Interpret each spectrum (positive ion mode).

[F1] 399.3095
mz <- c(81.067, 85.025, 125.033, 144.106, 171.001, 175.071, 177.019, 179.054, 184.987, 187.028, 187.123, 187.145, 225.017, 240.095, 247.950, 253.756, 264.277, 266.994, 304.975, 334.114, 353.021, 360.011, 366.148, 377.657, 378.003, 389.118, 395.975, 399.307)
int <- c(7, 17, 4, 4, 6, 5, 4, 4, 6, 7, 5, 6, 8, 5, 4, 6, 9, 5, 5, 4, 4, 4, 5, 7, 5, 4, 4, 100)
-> The ion is C21H44NaO5+. This ion alone may not settle the call. Elutes at 6.6 min.

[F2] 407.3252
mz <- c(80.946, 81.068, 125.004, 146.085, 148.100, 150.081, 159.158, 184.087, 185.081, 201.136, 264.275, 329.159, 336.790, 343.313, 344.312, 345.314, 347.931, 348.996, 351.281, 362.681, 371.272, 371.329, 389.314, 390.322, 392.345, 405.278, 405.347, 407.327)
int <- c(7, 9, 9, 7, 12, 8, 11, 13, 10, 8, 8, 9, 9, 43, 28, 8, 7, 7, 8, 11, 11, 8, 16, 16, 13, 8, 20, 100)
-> Neutral losses: H2O to 389.314. Elutes at 6.9 min.

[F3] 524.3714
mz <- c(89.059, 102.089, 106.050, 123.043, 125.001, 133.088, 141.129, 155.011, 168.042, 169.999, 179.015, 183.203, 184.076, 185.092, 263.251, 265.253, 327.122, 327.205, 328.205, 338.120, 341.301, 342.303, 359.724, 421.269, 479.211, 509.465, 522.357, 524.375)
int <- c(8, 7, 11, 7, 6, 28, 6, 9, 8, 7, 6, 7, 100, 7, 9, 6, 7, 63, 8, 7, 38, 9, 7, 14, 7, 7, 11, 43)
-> Ion formula probably C26H55NO7P+. Likely class: Glycerophospholipids. Estimated probability 0.84. Elutes at 6.7 min.
Fragment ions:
- 106.050 C3H8NO3+
- 123.043 C7H7O2+
- 125.001 C2H6O4P+
- 141.129 C9H17O+
- 155.011 C3H8O5P+
- 168.042 C4H11NO4P+
- 169.999 C6H5NO3P+
- 184.076 C12H10NO+
- 185.092 C6H18O4P+
- 265.253 C18H33O+
- 421.269 C21H42O6P+
- 524.375 C26H55NO7P+ (precursor)

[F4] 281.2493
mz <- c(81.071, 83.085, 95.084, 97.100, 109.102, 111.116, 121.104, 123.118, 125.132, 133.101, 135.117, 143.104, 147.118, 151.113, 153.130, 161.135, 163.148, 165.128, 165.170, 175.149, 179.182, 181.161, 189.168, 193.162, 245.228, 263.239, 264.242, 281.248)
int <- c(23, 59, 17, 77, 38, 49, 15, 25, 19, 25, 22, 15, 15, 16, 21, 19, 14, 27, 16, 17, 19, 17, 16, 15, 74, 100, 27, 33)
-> A weak lead: FA 18:2, C18H32O2, [M+H]+. Estimated probability 0.54. Elutes at 7.2 min.
Fragment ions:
- 81.071 C6H9+
- 83.085 C6H11+
- 95.084 C7H11+
- 97.100 C7H13+
- 109.102 C8H13+
- 111.116 C8H15+
- 123.118 C9H15+
- 125.132 C9H17+
- 133.101 C10H13+
- 135.117 C10H15+
- 147.118 C11H15+
- 151.113 C10H15O+
- 163.148 C12H19+
- 165.128 C11H17O+
- 245.228 C18H29+ (loss of 2 H2O)
- 263.239 C18H31O+ (loss of H2O)
- 281.248 C18H33O2+ (precursor)

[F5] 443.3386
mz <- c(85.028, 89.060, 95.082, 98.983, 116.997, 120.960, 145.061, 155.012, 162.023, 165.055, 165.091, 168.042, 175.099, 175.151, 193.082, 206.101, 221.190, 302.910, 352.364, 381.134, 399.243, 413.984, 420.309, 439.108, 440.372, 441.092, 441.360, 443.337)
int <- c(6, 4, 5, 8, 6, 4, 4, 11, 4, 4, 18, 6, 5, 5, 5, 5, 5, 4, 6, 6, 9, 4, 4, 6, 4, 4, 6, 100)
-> Ion formula probably C23H48NaO6+. This ion alone may not settle the call. Elutes at 6.6 min.

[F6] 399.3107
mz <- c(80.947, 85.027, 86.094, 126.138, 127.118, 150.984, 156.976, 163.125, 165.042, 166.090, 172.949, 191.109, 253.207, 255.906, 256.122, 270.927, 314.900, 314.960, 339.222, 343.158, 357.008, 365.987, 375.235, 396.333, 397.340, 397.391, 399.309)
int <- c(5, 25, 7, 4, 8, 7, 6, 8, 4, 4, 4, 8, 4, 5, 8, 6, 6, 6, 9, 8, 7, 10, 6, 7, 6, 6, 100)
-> The ion is C21H44NaO5+. This ion alone may not settle the call. Elutes at 6.5 min.

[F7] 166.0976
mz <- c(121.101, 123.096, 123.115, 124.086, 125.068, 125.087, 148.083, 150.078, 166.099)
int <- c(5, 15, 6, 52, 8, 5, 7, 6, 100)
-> Ion C8H12N3O+, likely [M+H]+ of C8H11N3O; structure open. This scan alone may not settle the call. Estimated probability 0.81. Elutes at 7.0 min.
Candidates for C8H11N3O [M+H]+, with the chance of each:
- N-(2,5-dimethylpyrimidin-4-yl)acetamide, CC(=O)Nc1nc(C)ncc1C (in silico) (0.07)
- CC(=O)Nc1cnc(C)nc1C (in silico) (0.03)
- CC(=O)Nc1nc(C)cnc1C (in silico) (0.03)
- not listed (0.87)
Fragment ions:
- 124.086 C6H10N3+ (loss of C2H2O)
- 166.099 C8H12N3O+ (precursor)

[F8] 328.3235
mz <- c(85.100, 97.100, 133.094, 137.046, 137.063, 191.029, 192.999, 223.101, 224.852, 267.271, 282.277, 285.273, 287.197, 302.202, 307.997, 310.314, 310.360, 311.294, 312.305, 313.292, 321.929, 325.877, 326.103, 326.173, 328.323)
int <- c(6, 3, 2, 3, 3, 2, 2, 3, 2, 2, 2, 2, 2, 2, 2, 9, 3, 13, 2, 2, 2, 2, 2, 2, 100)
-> [M+H]+ of C20H41NO2; a weak lead is NAE 18:0, CCCCCCCCCCCCCCCCCC(=O)NCCO or something close to it. Elutes at 7.3 min.

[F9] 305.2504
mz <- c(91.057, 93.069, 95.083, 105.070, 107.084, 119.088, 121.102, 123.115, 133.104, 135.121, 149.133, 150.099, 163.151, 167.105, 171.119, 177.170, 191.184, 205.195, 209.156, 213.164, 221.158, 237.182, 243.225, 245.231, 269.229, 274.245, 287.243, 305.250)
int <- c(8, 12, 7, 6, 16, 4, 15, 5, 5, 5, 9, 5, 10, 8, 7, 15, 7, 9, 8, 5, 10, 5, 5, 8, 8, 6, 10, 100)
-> The ion is C20H33O2+. Elutes at 7.1 min.

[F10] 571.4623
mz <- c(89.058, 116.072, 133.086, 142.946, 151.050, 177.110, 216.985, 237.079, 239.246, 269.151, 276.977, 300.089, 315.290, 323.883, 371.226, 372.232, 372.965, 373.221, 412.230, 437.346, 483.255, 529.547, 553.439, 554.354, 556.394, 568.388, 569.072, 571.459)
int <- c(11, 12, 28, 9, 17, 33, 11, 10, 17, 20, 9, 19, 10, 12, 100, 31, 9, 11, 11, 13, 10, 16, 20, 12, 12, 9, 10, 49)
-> Small ions: 116.072 C5H10NO2+, 89.058 C4H9O2+. Elutes at 6.7 min.

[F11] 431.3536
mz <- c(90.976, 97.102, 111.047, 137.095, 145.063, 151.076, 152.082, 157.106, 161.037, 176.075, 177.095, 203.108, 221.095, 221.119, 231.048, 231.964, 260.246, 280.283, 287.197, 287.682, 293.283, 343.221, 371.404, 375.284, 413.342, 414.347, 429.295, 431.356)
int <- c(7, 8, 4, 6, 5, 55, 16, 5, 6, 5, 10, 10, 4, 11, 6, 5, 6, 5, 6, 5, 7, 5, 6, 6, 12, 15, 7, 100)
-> Ion formula probably C28H47O3+. Estimated probability 0.65. Elutes at 6.6 min.
Fragment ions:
- 97.102 C7H13+
- 137.095 C9H13O+
- 145.063 C10H9O+
- 151.076 C9H11O2+
- 203.108 C13H15O2+
- 221.119 C13H17O3+
- 293.283 C20H37O+
- 413.342 C28H45O2+ (loss of H2O)
- 431.356 C28H47O3+ (precursor)

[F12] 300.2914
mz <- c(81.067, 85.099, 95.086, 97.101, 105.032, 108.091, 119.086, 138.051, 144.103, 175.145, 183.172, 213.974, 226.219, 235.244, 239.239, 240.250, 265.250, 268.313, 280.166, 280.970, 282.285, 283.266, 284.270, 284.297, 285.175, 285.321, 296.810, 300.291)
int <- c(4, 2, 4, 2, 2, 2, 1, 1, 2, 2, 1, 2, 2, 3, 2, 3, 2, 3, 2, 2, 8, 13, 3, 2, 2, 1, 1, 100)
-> Ion C18H38NO2+, likely [M+H]+ of C18H37NO2; structure open. Elutes at 6.6 min.

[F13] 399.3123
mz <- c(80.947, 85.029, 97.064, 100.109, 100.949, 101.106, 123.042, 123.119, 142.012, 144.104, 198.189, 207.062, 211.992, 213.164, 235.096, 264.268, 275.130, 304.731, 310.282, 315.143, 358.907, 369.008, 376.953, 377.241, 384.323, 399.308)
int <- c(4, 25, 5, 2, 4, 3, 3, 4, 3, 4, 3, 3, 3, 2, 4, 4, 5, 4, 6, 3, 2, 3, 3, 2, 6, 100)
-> Ion formula probably C21H44NaO5+. This ion alone may not settle the call. Elutes at 6.6 min.

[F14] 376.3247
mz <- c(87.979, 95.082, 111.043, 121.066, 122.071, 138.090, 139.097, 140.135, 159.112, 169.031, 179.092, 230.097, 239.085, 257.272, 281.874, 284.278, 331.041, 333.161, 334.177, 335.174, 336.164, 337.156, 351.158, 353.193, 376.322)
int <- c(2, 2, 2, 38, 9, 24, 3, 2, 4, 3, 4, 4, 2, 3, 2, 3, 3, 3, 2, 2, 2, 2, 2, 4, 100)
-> Ion C24H42NO2+, likely [M+H]+ of C24H41NO2; structure open. Estimated probability 0.86. Elutes at 7.2 min.
Fragment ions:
- 111.043 C6H7O2+
- 121.066 C8H9O+
- 138.090 C8H12NO+
- 376.322 C24H42NO2+ (precursor)

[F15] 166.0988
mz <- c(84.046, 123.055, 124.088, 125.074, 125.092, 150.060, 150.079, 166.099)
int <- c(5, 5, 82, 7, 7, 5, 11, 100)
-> Ion C8H12N3O+, likely [M+H]+ of C8H11N3O; structure open. Elutes at 7.3 min.

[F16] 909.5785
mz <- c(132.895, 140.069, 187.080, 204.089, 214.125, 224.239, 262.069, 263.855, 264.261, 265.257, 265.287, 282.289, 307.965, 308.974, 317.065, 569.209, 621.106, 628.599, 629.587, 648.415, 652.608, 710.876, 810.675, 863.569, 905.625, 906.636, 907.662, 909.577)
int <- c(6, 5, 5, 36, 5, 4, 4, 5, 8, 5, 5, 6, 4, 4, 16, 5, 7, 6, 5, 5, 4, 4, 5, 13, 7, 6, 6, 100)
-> Neutral losses: CH2O2 to 863.569. Elutes at 7.0 min.

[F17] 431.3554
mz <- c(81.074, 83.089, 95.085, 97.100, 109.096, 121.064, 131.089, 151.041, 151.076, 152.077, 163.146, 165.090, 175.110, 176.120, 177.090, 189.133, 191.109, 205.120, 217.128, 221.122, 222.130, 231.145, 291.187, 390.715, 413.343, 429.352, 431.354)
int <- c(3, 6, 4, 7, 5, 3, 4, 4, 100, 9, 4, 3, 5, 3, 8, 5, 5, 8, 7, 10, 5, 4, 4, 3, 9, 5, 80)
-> Ion formula probably C28H47O3+. This scan alone may not settle the call. Estimated probability 0.88. Elutes at 6.6 min.
Fragment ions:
- 97.100 C7H13+
- 151.076 C9H11O2+
- 177.090 C11H13O2+
- 413.343 C28H45O2+ (loss of H2O)
- 431.354 C28H47O3+ (precursor)

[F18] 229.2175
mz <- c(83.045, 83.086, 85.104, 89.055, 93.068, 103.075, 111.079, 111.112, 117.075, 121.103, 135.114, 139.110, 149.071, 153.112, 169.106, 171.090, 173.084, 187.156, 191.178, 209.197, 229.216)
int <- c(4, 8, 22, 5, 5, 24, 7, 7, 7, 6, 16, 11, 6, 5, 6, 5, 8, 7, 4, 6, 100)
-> Ion C14H29O2+, likely [M+H]+ of C14H28O2; structure open. Elutes at 6.8 min.

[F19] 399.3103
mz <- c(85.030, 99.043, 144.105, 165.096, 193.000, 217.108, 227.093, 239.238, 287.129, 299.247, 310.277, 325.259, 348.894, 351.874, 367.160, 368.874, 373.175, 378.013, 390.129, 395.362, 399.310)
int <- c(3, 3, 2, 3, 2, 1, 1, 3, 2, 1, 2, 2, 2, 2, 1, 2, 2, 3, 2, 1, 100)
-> The ion is C21H44NaO5+. This ion alone may not settle the call. Elutes at 6.6 min.

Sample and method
Sample origin: Homo sapiens
MS platform: impact
This injection: material: feces; time: day 12; extract: ethanol-water (9:1); method: C18 reverse phase, ESI positive, Maxis Impact HD; clinical group: healthy
Title: Malawi Legume Study
Repository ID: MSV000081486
